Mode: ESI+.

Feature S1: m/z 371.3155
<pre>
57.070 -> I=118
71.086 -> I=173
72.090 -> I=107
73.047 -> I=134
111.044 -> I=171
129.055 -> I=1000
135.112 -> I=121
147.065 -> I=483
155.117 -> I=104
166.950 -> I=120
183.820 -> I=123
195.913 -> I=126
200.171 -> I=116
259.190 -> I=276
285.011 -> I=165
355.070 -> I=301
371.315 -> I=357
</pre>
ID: Ion formula probably C22H43O4+. A better scan would help confirm this. Estimated probability 0.80. Retention 18.1 min. Collision energy 21.
Peaks:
- m/z 57.070 C4H9+
- m/z 71.086 C5H11+
- m/z 111.044 C6H7O2+
- m/z 129.055 C6H9O3+
- m/z 147.065 C6H11O4+
- m/z 259.190 C14H27O4+ (C8H16 lost)
- m/z 371.315 C22H43O4+ (precursor)

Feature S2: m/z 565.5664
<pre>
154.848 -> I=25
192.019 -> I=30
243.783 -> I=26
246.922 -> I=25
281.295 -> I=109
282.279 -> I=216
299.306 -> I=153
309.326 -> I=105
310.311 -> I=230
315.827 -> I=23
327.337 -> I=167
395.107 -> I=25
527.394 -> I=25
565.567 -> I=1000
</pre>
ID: Likely N-[2-(hexadecanoylamino)ethyl]octadecanamide, CCCCCCCCCCCCCCCCCC(=O)NCCNC(=O)CCCCCCCCCCCCCCC or a close isomer (C36H72N2O2, [M+H]+). Estimated probability 0.72. Retention 18.1 min. Collision energy 21.
Peaks:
- m/z 281.295 C18H37N2+
- m/z 282.279 C18H36NO+
- m/z 299.306 C18H39N2O+
- m/z 309.326 C20H41N2+
- m/z 310.311 C20H40NO+
- m/z 327.337 C20H43N2O+
- m/z 565.567 C36H73N2O2+ (precursor)
Possible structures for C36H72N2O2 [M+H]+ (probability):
- N-[2-(hexadecanoylamino)ethyl]octadecanamide, CCCCCCCCCCCCCCCCCC(=O)NCCNC(=O)CCCCCCCCCCCCCCC: 72%
- other: 28%

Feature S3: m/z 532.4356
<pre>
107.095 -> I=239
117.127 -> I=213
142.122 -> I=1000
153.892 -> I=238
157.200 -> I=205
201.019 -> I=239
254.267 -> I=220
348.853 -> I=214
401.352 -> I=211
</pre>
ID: Tentative formulas, best first: C33H58NO4+ (31% of fragment height). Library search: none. Retention 18.1 min. Collision energy 21.

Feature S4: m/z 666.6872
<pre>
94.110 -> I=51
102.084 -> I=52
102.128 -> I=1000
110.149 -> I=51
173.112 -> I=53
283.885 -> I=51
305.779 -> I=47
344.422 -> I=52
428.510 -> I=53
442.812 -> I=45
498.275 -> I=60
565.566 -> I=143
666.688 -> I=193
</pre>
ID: Tentative formulas, best first: C42H88N3O2+ (38% of fragment height). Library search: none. Retention 18.1 min. Collision energy 21.

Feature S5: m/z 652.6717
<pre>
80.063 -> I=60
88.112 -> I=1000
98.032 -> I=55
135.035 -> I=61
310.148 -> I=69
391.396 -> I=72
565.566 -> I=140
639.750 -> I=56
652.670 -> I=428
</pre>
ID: Tentative formulas, best first: C41H86N3O2+ (48% of fragment height). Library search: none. Retention 18.1 min. Collision energy 21.

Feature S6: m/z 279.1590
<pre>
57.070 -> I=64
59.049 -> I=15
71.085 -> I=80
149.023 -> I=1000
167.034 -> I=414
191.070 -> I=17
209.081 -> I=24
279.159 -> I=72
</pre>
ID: Tentatively MEHP, CCCCC(CC)COC(=O)c1ccccc1C(=O)O (C16H22O4, [M+H]+). Class: Benzene and substituted derivatives. Estimated probability 0.67. Retention 18.1 min. Collision energy 21.
Peaks:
- m/z 57.070 C4H9+
- m/z 71.085 C5H11+
- m/z 149.023 C8H5O3+ (C8H18O lost)
- m/z 167.034 C8H7O4+ (C8H16 lost)
- m/z 279.159 C16H23O4+ (precursor)
Possible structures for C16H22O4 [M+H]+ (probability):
- MEHP, CCCCC(CC)COC(=O)c1ccccc1C(=O)O: 67%
- Octyl hydrogen phthalate, CCCCCCCCOC(=O)c1ccccc1C(=O)O: 4%
- other: 29%

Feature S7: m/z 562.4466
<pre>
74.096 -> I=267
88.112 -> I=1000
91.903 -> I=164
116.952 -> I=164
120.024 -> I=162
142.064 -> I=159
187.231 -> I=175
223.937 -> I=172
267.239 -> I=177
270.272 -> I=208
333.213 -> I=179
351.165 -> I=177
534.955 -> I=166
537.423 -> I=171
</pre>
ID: Formula: undetermined. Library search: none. Retention 18.1 min. Collision energy 21.

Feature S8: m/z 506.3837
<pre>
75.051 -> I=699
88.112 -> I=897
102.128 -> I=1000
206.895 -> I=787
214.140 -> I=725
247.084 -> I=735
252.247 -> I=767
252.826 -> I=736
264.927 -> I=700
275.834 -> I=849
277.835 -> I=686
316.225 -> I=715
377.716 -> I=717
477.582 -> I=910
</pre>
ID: Ion formula probably C30H52NO5+. A better scan would help confirm this. Much of the strong signal is not assigned to this ion. Retention 18.2 min. Collision energy 21.

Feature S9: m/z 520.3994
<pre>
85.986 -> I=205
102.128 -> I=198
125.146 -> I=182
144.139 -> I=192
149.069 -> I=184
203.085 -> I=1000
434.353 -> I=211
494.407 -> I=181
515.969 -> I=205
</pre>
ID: Formula: undetermined. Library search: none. Retention 18.2 min. Collision energy 21.

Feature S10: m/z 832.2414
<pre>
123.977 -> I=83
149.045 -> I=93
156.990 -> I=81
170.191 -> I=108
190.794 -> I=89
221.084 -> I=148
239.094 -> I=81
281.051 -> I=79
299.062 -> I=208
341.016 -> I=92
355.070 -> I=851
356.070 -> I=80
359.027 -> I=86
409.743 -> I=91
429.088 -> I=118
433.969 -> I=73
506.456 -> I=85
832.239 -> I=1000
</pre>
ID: Reads as siloxane background ion. Estimated probability 0.95. Retention 18.2 min. Collision energy 21.

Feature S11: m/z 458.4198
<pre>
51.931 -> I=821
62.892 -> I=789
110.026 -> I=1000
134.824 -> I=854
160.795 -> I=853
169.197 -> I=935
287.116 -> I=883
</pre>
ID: Ion formula probably C27H56NO4+. A better scan would help confirm this. Much of the strong signal is not assigned to this ion. Retention 18.2 min. Collision energy 21.

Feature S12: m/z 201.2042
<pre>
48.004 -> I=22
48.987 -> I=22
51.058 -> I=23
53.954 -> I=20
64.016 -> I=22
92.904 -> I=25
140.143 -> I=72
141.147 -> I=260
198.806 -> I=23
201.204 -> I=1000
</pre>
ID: Ion formula C12H26NO+; adduct and structure open. What was isolated is the M+1 isotope of that ion. Retention 18.2 min. Collision energy 21.

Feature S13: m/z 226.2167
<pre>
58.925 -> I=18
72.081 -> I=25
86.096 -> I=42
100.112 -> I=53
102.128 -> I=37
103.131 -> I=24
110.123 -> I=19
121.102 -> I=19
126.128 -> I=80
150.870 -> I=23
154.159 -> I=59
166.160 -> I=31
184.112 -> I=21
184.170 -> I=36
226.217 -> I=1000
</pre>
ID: Ion formula probably C14H28NO+. Estimated probability 0.84. Retention 18.3 min. Collision energy 21.
Peaks:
- m/z 72.081 C4H10N+ (C10H18O lost)
- m/z 86.096 C5H12N+ (C9H16O lost)
- m/z 100.112 C6H14N+ (C8H14O lost)
- m/z 102.128 C6H16N+ (C8H12O lost)
- m/z 121.102 C9H13+ (C5H15NO lost)
- m/z 126.128 C8H16N+ (C6H12O lost)
- m/z 154.159 C10H20N+ (C4H8O lost)
- m/z 166.160 C11H20N+ (C3H8O lost)
- m/z 184.170 C11H22NO+ (C3H6 lost)
- m/z 226.217 C14H28NO+ (precursor)

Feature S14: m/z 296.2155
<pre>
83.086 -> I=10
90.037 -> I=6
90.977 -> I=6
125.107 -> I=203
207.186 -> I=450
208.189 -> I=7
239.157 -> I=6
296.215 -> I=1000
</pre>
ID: Tentative formulas, best first: C16H30N3S+ (89% of fragment height). Top candidate: [M+H]+ of C16H29N3S. Assuming C16H30N3S+: main product ions: 207.186 C13H23N2+, 125.107 C7H13N2+. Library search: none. Retention 18.3 min. Collision energy 21.

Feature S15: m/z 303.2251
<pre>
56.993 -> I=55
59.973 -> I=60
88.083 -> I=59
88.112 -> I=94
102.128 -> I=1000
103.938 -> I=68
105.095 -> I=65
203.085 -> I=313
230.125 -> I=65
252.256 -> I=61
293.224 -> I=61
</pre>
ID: Formula: undetermined. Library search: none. Retention 18.3 min. Collision energy 21.

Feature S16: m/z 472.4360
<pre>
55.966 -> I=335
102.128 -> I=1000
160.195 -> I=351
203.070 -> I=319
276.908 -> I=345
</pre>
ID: Ion formula probably C28H58NO4+. A better scan would help confirm this. Retention 18.3 min. Collision energy 21.

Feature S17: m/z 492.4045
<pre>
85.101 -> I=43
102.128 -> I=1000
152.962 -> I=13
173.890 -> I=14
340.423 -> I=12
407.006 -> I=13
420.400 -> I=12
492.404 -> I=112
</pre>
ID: Ion formula probably C30H54NO4+. A better scan would help confirm this. Estimated probability 0.80. Retention 18.3 min. Collision energy 21.
Peaks:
- m/z 85.101 C6H13+
- m/z 492.404 C30H54NO4+ (precursor)

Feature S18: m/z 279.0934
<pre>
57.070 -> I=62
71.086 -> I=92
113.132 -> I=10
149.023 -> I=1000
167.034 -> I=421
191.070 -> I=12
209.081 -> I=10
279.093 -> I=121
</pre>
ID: Formula: undetermined. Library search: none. The spectrum may be mixed. Retention 18.4 min. Collision energy 21.

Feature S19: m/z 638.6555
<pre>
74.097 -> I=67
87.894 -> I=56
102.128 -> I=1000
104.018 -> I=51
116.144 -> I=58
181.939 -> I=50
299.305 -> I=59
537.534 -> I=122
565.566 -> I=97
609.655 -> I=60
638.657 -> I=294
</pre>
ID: Tentative formulas, best first: C40H84N3O2+ (65% of fragment height). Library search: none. Retention 18.4 min. Collision energy 21.

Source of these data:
Species: Homo sapiens; human cytomegalovirus
Acquired on: Thermo Orbitrap Exploris 240
Material: cultured primary fibroblast cells
Dose: 100 ug/mL
Method: positive mode, reversed phase C18
Treatment: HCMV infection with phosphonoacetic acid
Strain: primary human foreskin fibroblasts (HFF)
Time: 72 hours post infection
Study: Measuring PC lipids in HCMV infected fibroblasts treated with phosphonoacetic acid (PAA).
